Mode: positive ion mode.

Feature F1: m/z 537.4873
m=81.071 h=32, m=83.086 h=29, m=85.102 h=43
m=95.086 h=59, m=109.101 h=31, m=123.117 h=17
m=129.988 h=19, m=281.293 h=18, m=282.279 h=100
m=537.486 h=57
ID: Small ions: 109.101 C8H13+, 95.086 C7H11+, 85.102 C6H13+, 83.086 C6H11+, 81.071 C6H9+. RT 32.3 min.

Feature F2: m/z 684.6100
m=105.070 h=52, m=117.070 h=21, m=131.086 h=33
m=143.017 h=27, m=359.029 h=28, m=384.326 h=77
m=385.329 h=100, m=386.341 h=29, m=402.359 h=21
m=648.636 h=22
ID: Mass differences fit HCl to 648.636. Small ions: 131.086 C10H11+, 117.070 C9H9+, 105.070 C8H9+. RT 32.3 min.

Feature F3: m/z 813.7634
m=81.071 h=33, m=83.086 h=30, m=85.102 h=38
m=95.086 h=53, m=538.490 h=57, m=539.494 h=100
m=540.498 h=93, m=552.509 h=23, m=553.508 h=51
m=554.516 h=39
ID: Small ions: 95.086 C7H11+, 85.102 C6H13+, 83.086 C6H11+, 81.071 C6H9+. RT 32.3 min.

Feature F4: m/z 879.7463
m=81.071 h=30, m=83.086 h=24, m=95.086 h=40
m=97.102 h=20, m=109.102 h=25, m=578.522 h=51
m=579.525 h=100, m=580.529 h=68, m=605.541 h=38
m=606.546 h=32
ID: Small ions: 109.102 C8H13+, 97.102 C7H13+, 95.086 C7H11+, 83.086 C6H11+, 81.071 C6H9+. RT 32.3 min.

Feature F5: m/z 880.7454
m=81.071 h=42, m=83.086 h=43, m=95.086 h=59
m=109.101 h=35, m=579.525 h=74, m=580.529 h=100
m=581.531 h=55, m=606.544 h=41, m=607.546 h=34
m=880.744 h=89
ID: Small ions: 109.101 C8H13+, 95.086 C7H11+, 83.086 C6H11+, 81.071 C6H9+. RT 32.3 min.

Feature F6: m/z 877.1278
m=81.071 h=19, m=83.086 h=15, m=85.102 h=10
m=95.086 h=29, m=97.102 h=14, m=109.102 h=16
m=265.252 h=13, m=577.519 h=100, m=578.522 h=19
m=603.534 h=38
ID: Small ions: 109.102 C8H13+, 97.102 C7H13+, 95.086 C7H11+, 83.086 C6H11+, 81.071 C6H9+. RT 32.4 min.

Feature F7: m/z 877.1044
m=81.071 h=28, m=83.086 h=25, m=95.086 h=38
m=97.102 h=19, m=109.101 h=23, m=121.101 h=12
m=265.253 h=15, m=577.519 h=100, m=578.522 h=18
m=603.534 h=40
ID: Small ions: 109.101 C8H13+, 97.102 C7H13+, 95.086 C7H11+, 83.086 C6H11+, 81.071 C6H9+. RT 32.4 min.

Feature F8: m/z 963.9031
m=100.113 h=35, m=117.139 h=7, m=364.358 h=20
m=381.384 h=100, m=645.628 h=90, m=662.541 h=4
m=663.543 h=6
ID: Small ions: 117.139 C6H17N2+, 100.113 C6H14N+. RT 32.4 min.

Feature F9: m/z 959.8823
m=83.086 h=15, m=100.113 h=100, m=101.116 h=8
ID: Ion formula probably C61H116NO6+. What was isolated is the M+1 isotope of that ion. RT 32.5 min.

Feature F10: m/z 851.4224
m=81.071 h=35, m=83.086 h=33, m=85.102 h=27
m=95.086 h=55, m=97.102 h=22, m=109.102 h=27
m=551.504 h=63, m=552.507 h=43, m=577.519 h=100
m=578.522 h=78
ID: Small ions: 109.102 C8H13+, 95.086 C7H11+, 85.102 C6H13+, 83.086 C6H11+, 81.071 C6H9+. RT 32.6 min.

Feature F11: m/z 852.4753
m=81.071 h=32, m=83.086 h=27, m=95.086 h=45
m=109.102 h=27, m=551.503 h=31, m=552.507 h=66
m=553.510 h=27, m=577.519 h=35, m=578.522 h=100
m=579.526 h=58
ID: Small ions: 109.102 C8H13+, 95.086 C7H11+, 83.086 C6H11+, 81.071 C6H9+. RT 32.6 min.

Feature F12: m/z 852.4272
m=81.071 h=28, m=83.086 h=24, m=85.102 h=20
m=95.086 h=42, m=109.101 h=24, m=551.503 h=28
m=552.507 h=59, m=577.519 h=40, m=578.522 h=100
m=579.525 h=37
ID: Small ions: 109.101 C8H13+, 95.086 C7H11+, 85.102 C6H13+, 83.086 C6H11+, 81.071 C6H9+. RT 32.6 min.

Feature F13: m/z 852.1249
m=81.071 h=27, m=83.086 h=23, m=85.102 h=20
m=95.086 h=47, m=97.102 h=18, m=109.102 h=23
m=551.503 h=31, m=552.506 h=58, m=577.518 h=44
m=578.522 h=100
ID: Small ions: 109.102 C8H13+, 95.086 C7H11+, 85.102 C6H13+, 83.086 C6H11+, 81.071 C6H9+. RT 32.6 min.

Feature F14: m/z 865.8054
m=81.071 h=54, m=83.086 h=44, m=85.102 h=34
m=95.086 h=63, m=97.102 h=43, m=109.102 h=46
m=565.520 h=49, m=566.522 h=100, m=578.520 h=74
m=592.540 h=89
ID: Ion formula probably C54H106NO6+. What was isolated is the M+1 isotope of that ion. RT 32.6 min.

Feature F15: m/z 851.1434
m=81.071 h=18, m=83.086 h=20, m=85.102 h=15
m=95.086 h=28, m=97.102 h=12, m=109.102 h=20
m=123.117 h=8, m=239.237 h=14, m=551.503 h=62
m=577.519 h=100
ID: Small ions: 109.102 C8H13+, 95.086 C7H11+, 85.102 C6H13+, 83.086 C6H11+, 81.071 C6H9+. RT 32.6 min.

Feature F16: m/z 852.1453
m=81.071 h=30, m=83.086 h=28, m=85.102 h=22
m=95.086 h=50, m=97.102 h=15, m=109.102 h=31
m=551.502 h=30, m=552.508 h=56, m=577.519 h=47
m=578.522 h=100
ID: Small ions: 109.102 C8H13+, 95.086 C7H11+, 85.102 C6H13+, 83.086 C6H11+, 81.071 C6H9+. RT 32.6 min.

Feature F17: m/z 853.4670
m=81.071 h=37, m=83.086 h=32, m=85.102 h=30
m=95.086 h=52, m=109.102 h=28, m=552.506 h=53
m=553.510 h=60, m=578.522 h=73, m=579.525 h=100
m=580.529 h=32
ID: Small ions: 109.102 C8H13+, 95.086 C7H11+, 85.102 C6H13+, 83.086 C6H11+, 81.071 C6H9+. RT 32.6 min.

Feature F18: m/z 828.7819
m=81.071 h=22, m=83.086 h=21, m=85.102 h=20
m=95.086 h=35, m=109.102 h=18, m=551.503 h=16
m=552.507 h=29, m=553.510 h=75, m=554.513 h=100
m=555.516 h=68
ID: Small ions: 109.102 C8H13+, 95.086 C7H11+, 85.102 C6H13+, 83.086 C6H11+, 81.071 C6H9+. RT 32.7 min.

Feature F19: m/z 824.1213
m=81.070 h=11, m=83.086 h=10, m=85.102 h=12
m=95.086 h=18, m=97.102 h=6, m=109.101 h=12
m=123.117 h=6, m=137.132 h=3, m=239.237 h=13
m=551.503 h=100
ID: Small ions: 109.101 C8H13+, 95.086 C7H11+, 85.102 C6H13+, 83.086 C6H11+, 81.070 C6H9+. RT 32.7 min.

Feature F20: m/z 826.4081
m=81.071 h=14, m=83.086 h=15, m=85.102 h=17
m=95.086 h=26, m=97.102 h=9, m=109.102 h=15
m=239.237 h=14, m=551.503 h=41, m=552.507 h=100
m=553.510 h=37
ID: Small ions: 109.102 C8H13+, 95.086 C7H11+, 85.102 C6H13+, 83.086 C6H11+, 81.071 C6H9+. RT 32.8 min.

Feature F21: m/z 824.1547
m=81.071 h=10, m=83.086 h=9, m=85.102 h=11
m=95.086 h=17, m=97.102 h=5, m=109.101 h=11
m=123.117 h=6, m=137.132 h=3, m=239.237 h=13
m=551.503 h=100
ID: Small ions: 109.101 C8H13+, 95.086 C7H11+, 85.102 C6H13+, 83.086 C6H11+, 81.071 C6H9+. RT 32.8 min.

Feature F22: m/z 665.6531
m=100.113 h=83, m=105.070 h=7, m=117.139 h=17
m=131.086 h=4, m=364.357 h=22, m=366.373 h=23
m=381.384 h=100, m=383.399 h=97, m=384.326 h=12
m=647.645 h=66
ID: Mass differences fit H2O to 647.645. Fragments: 131.086 C10H11+, 117.139 C6H17N2+, 105.070 C8H9+, 100.113 C6H14N+. Ion C42H85N2O3+, likely [M+H]+ of C42H84N2O3; structure open. RT 32.8 min.

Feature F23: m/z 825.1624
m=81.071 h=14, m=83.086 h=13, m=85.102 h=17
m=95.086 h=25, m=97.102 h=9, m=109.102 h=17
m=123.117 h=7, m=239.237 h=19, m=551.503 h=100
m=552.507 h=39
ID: Small ions: 109.102 C8H13+, 95.086 C7H11+, 85.102 C6H13+, 83.086 C6H11+, 81.071 C6H9+. RT 32.8 min.

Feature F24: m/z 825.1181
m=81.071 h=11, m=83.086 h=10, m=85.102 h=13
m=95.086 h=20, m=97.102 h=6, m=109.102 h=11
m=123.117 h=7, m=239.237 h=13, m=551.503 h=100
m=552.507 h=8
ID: Small ions: 109.102 C8H13+, 95.086 C7H11+, 85.102 C6H13+, 83.086 C6H11+, 81.071 C6H9+. RT 32.8 min.

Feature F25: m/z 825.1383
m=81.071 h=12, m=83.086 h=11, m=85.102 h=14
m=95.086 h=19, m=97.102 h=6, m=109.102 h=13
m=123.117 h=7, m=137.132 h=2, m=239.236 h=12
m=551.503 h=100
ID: Small ions: 109.102 C8H13+, 95.086 C7H11+, 85.102 C6H13+, 83.086 C6H11+, 81.071 C6H9+. RT 32.8 min.

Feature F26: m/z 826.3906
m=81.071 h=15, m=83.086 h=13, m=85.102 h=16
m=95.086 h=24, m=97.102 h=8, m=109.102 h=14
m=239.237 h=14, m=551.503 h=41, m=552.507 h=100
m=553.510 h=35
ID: Small ions: 109.102 C8H13+, 95.086 C7H11+, 85.102 C6H13+, 83.086 C6H11+, 81.071 C6H9+. RT 32.8 min.

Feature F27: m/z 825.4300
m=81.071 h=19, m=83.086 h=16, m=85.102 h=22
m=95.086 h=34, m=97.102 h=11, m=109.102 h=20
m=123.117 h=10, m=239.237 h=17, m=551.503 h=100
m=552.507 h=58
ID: Small ions: 109.102 C8H13+, 95.086 C7H11+, 85.102 C6H13+, 83.086 C6H11+, 81.071 C6H9+. RT 32.8 min.

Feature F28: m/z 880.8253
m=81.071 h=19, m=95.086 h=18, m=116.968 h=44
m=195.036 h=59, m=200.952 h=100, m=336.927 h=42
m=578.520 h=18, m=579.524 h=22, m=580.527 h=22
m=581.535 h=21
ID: Small ions: 95.086 C7H11+, 81.071 C6H9+. RT 32.9 min.

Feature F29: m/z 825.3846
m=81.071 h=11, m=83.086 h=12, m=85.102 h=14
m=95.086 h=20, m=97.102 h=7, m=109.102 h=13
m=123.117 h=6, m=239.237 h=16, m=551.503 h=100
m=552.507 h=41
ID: Small ions: 109.102 C8H13+, 95.086 C7H11+, 85.102 C6H13+, 83.086 C6H11+, 81.071 C6H9+. RT 32.9 min.

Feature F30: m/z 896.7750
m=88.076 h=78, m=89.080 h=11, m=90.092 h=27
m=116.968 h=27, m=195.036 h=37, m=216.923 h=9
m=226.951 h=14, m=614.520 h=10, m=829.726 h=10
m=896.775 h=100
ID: Ion formula probably C56H104NaO6+. What was isolated is the M+1 isotope of that ion. RT 32.9 min.

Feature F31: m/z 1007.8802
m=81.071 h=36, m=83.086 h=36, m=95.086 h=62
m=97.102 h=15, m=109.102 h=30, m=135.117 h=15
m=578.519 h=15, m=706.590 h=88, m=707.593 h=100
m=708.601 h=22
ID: Small ions: 109.102 C8H13+, 97.102 C7H13+, 95.086 C7H11+, 83.086 C6H11+, 81.071 C6H9+. RT 32.9 min.

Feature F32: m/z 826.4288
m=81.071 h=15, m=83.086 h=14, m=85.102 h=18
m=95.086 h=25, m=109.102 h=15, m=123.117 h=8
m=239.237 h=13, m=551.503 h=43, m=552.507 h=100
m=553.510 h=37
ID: Small ions: 109.102 C8H13+, 95.086 C7H11+, 85.102 C6H13+, 83.086 C6H11+, 81.071 C6H9+. RT 33.0 min.

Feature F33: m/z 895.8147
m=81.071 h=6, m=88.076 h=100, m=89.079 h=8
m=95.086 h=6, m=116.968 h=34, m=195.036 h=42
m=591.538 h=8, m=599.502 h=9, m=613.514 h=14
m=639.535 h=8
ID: Small ions: 95.086 C7H11+, 88.076 C4H10NO+, 81.071 C6H9+. RT 33.0 min.

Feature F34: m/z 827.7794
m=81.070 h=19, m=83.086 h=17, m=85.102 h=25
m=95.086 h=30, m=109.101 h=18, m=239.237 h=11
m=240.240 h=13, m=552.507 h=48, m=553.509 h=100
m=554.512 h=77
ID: Small ions: 109.101 C8H13+, 95.086 C7H11+, 85.102 C6H13+, 83.086 C6H11+, 81.070 C6H9+. RT 33.0 min.

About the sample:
Organism or sample type: Homo sapiens
MS platform: Exactive (Thermo Scientific)
Preparation in this study: Lipids extracted from cells, resuspended in chloroform/methanol 2:1; Ultimate 3000 UHPLC, Accucore C18 reverse phase column, Q Exactive Orbitrap, positive ESI, m/z 250-1800.
Material: hepatoma cells
Treatment: palmitate
Extract: chloroform/methanol
Strain: HepG2
Study: MetaboLights MTBLS582 - GNPS Global Analyses of Selective Insulin Resistance in Hepatocytes due to Palmitate Lipotoxicity
MassIVE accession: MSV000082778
